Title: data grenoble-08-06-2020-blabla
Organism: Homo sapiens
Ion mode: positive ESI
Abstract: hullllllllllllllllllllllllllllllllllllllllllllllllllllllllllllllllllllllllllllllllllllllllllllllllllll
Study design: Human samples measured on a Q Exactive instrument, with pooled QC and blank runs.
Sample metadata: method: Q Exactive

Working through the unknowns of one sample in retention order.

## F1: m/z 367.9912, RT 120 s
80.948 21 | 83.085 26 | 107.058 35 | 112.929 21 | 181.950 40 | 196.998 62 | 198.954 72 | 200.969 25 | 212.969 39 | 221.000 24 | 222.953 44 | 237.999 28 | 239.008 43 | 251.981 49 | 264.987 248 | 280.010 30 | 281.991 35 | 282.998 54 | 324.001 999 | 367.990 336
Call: Likely iron adduct ion: FeC9H14NO11+.

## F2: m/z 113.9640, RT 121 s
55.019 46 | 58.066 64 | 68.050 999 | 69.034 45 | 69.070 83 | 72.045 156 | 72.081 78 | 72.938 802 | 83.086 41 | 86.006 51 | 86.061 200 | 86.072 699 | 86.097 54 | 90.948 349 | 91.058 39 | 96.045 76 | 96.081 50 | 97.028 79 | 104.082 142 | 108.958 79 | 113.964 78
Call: Likely iron adduct ion: FeC2H4NO+.

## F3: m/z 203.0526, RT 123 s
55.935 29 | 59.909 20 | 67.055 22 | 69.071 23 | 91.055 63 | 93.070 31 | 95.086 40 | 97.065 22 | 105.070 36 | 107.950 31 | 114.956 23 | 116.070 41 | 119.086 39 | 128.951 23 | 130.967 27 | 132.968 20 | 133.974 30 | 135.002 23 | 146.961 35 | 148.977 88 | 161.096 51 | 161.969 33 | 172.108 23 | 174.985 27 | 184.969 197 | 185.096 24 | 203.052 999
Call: Likely calcium adduct ion: CaC6H15N2OS+.
